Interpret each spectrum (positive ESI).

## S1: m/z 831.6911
# Major (>25%)
184.074
# Minor (<25%)
185.075 831.698 [C47H96N2O7P+ precursor] 206.129 829.670 107.962 128.161 204.082 [C15H10N+] 293.214 469.383 [C28H54O3P+] 464.794 265.185 690.641 [C44H84NO4+] 330.217 [C17H33NO3P+] 379.226 327.183 431.129 443.211
What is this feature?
Ion formula probably C47H96N2O7P+. tR 7.1 min.

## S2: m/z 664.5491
# Major (>25%)
366.298 [C22H40NO3+] 321.240 [C20H33O3+] 322.241
# Minor (<25%)
367.307 323.242 252.265 322.386 220.100 366.236 365.175 371.209 353.169 264.269 [C18H34N+] 319.230 346.232 227.118 381.052 618.208
What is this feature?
Ion formula probably C40H74NO6+. (p = 0.54). tR 7.8 min.

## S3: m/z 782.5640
# Major (>25%)
184.073
# Minor (<25%)
146.984 [C4H4O4P+] 780.541 722.467 724.482 599.496 723.486 204.076 123.119 184.112 [C13H14N+] 90.063 550.523 539.760 645.473 317.939 593.267 721.484 97.852
What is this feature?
Probably PC 36:4, C44H80NO8P, as [M+H]+. This scan alone may not settle the call. (p = 0.81). tR 8.2 min.

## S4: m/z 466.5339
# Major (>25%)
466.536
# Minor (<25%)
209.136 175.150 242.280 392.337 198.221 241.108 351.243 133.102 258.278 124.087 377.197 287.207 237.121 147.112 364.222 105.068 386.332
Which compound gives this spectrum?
Ion formula probably C32H68N+. This scan alone may not settle the call. tR 8.7 min.

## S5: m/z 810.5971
# Major (>25%)
184.074
# Minor (<25%)
185.076 808.571 810.597 [C46H85NO8P+ precursor] 552.513 [C38H66NO+] 576.495 120.967 146.981 98.867 469.172 322.040 445.193 625.514 456.309 794.674 124.995 564.535 101.072
What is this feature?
Probably PC 38:4, C46H84NO8P, as [M+H]+. (p = 0.77). tR 9.0 min.

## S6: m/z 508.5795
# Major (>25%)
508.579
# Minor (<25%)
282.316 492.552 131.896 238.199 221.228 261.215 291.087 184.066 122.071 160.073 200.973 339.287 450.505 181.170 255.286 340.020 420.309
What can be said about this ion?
Ion formula probably C35H74N+. This scan alone may not settle the call. tR 9.1 min.

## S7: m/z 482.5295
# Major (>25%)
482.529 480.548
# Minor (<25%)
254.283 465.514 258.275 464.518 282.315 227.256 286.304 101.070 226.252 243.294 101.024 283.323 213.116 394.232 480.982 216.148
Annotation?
Losses from the precursor: H2O to 464.518. Low-mass fragments fit 101.070 C4H9N2O+, 101.024 C4H5O3+. tR 9.2 min.

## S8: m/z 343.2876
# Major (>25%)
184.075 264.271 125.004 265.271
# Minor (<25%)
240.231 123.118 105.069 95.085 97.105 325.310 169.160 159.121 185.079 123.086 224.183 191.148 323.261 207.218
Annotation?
Low-mass fragments fit 169.160 C11H21O+. tR 9.3 min.

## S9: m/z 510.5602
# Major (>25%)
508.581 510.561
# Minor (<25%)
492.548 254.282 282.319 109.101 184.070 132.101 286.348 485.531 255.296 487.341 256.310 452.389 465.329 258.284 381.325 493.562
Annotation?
Ion formula probably C34H72NO+. This scan alone may not settle the call. tR 9.5 min.

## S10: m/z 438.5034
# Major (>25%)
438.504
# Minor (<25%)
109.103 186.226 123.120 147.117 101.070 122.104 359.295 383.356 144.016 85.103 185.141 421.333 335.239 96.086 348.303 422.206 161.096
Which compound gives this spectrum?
Ion formula probably C30H64N+. tR 9.6 min.

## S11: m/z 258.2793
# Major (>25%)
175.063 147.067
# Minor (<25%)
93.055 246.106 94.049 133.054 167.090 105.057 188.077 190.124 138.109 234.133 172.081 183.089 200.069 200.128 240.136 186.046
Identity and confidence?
Ion formula probably C16H36NO+. Some main peaks are unassigned, so the spectrum may be mixed. tR 9.8 min.

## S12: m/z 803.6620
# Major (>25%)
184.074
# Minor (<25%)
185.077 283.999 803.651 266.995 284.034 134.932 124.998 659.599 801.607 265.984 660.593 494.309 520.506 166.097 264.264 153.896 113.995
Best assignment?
Probably SM 40:1;O3, C45H91N2O7P, as [M+H]+. (p = 0.74). tR 9.8 min.

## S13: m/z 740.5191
# Major (>25%)
601.518 [C39H69O4+] 603.534 [C39H71O4+] 164.007 599.501 [C39H67O4+] 184.072 597.487 93.072 602.519
# Minor (<25%)
601.580 [C40H75NO2+•] 109.100 [C8H13+] 738.513 120.965 175.154 183.961 598.472 189.825 577.504 101.989
Identity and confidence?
Ion formula probably C41H75NO8P+. Likely class: Glycerophospholipids. (p = 0.57). tR 10.1 min.

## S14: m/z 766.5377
# Major (>25%)
627.533 [C41H71O4+] 625.518 [C41H69O4+] 628.535 184.074 186.080 626.519 341.307 145.101 [C11H13+]
# Minor (<25%)
164.011 [C4H7NO4P+] 185.078 629.539 762.573 81.073 95.089 766.534 [C43H77NO8P+ precursor] 601.528 133.098 125.063
What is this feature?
Ion formula probably C43H77NO8P+. Likely class: Glycerophospholipids. (p = 0.81). tR 10.3 min.

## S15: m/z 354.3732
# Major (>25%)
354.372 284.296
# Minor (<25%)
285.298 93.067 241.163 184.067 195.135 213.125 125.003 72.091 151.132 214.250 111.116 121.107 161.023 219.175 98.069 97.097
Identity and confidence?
Ion formula probably C23H48NO+. tR 10.4 min.

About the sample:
MS platform: maXis
Run type: blank
Dataset: Bicarbonate and Pseudomonas 3D
Tags: 3D Microbial culture
